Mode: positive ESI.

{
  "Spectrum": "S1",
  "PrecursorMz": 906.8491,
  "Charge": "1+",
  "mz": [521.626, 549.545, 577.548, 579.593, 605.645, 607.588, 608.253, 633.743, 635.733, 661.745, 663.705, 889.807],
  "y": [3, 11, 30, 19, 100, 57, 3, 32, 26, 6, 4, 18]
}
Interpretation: Ion formula probably C57H112NO6+. Retention 1756 s.

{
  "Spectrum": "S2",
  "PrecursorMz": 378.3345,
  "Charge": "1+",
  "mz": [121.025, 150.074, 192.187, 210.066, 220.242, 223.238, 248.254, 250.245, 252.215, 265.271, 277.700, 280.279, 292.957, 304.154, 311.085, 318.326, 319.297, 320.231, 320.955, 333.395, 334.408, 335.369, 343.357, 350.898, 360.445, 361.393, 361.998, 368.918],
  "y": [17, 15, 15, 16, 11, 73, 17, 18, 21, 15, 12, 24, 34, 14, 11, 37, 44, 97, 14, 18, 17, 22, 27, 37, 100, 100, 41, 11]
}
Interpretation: Ion formula C22H45NNaO2+; adduct and structure open. Another ion of the same compound would help confirm this. Much of the strong signal is not assigned to this ion. Retention 1757 s.

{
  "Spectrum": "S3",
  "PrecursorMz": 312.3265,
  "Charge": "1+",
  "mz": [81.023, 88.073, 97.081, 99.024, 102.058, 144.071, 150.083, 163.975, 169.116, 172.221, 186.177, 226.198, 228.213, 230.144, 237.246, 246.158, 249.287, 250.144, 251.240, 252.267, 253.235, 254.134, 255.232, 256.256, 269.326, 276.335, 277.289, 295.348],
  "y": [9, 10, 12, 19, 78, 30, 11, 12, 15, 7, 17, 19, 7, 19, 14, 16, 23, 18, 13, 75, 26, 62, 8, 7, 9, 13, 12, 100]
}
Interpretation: Precursor loses H2O + NH3 to 277.289. Ion formula C20H42NO+; adduct and structure open. A better scan would help confirm this. Much of the strong signal is not assigned to this ion. Retention 1761 s.

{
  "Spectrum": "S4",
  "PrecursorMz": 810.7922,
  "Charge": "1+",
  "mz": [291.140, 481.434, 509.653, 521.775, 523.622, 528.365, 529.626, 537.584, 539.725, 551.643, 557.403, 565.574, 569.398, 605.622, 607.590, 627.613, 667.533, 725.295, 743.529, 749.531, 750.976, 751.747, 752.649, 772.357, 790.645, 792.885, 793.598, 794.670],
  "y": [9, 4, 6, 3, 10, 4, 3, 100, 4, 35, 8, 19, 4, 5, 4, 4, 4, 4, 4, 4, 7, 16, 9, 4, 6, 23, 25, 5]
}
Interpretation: Ion formula probably C51H104NO5+. Retention 1742 s.

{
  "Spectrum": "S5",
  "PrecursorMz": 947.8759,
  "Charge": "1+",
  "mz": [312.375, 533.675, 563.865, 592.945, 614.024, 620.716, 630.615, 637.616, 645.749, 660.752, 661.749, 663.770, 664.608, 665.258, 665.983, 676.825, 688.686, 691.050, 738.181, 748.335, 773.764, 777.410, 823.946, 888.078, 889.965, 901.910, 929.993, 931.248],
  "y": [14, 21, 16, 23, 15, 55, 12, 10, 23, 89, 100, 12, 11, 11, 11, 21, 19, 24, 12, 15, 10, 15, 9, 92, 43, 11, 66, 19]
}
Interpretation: Ion formula probably C59H115N2O6+. Another ion of the same compound would help confirm this. Retention 1748 s.

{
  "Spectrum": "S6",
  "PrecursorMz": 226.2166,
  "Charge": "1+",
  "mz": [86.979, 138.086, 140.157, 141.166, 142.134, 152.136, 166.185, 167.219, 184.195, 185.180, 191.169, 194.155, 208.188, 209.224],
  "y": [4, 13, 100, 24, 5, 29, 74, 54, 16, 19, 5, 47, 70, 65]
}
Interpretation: Ion formula probably C14H28NO+. A better scan would help confirm this. Much of the strong signal is not assigned to this ion. Retention 1763 s.

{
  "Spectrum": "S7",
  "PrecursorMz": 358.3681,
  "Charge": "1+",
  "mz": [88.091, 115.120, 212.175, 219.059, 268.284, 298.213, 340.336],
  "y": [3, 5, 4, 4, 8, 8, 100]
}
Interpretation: Ion formula probably C22H48NO2+. A better scan would help confirm this. Retention 1760 s.

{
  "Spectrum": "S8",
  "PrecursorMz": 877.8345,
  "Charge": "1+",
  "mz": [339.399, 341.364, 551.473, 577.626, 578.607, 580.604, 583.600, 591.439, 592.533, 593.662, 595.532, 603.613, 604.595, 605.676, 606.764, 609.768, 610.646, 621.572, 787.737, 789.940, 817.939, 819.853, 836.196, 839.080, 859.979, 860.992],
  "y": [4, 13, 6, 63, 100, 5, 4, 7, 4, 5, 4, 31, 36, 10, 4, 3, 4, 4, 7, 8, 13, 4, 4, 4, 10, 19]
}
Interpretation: Ion formula probably C55H109N2O5+. A better scan would help confirm this. Retention 1739 s.

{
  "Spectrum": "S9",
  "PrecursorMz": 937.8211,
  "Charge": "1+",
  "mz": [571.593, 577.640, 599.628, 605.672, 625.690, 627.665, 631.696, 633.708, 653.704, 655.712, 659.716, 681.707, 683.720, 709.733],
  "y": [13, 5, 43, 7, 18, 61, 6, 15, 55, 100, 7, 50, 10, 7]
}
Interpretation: Ion formula probably C61H109O6+. A better scan would help confirm this. Retention 1745 s.

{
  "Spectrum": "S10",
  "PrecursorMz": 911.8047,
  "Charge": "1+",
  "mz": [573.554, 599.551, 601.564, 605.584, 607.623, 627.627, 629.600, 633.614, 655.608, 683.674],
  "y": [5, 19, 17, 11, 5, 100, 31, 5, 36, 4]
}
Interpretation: Ion formula probably C57H108NaO6+. A better scan would help confirm this. Retention 1747 s.

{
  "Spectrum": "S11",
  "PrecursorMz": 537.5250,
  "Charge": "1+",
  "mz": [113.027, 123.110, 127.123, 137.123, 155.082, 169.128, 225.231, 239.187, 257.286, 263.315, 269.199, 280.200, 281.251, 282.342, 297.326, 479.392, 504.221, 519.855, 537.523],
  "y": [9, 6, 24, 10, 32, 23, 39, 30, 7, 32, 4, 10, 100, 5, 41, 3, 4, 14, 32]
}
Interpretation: Low-mass fragments fit 155.082 C7H11N2O2+, 127.123 C7H15N2+. No confident formula. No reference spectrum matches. Retention 1739 s.

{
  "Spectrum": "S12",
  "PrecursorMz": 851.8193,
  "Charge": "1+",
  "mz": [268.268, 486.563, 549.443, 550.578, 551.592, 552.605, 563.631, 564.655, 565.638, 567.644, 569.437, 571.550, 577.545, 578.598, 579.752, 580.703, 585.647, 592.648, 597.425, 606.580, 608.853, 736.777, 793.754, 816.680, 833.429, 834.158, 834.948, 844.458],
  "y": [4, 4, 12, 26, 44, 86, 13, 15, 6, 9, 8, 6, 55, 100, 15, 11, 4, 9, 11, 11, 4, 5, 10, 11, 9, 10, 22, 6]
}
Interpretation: Ion formula probably C53H107N2O5+. A better scan would help confirm this. Retention 1744 s.

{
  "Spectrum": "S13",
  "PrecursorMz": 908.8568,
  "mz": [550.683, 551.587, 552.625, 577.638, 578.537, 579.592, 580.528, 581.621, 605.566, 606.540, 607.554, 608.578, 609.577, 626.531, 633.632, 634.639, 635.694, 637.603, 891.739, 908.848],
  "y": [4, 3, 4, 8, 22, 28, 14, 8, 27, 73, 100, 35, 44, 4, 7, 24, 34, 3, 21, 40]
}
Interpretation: Ion formula C57H112NO6+; adduct and structure open. The selected precursor is its M+2 isotope peak. Retention 1750 s.

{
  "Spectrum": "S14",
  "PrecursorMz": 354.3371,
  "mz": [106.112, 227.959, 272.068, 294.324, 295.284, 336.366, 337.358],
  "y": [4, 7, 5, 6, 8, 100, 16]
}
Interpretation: Ion formula probably C22H44NO2+. Much of the strong signal is not assigned to this ion. Retention 1756 s.

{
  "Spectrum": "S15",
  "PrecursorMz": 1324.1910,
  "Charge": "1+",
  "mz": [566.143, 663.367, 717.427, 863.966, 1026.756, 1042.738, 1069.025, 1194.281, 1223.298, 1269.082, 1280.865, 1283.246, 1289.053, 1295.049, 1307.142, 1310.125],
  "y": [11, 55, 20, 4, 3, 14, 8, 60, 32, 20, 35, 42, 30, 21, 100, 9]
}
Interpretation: Ion formula C90H156NaO4+; adduct and structure open. Another ion of the same compound would help confirm this. Much of the strong signal is not assigned to this ion. Retention 1748 s.

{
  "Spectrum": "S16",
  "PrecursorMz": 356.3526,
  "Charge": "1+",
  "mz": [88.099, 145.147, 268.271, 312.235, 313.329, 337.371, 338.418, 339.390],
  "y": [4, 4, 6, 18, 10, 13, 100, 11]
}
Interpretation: Ion formula C22H46NO2+; adduct and structure open. Much of the strong signal is not assigned to this ion. Retention 1760 s.

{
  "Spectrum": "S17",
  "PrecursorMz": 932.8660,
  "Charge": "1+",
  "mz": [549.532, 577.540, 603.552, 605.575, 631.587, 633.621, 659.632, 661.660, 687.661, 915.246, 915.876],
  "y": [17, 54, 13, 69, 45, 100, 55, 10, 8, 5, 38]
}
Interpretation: Ion formula C59H114NO6+; adduct and structure open. A better scan would help confirm this. Retention 1743 s.

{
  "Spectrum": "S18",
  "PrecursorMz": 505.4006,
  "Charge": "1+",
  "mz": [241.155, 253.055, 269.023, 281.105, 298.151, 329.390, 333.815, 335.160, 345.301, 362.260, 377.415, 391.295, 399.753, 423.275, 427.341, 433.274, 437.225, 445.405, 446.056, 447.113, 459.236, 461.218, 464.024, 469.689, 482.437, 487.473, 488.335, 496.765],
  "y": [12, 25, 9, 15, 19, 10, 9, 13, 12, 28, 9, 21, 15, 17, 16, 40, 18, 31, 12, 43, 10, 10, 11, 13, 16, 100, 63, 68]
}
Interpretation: Ion formula probably C30H53N2O4+. A better scan would help confirm this. Much of the strong signal is not assigned to this ion. Retention 1758 s.

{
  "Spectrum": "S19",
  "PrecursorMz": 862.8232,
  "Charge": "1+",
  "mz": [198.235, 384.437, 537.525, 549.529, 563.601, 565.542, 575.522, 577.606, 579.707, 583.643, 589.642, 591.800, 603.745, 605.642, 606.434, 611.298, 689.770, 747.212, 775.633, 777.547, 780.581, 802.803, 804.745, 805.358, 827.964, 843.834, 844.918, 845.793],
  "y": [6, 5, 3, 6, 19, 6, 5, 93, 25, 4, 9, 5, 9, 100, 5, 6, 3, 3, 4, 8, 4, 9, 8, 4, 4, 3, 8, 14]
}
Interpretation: Ion formula probably C55H108NO5+. Retention 1759 s.

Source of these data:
Sample origin: Homo sapiens
Acquired on: LTQ Orbitrap Velos
Strain: HEK293T
Treatment: viral protein NSP10 plasmid
Material: cells
Time: 48 h
Dataset: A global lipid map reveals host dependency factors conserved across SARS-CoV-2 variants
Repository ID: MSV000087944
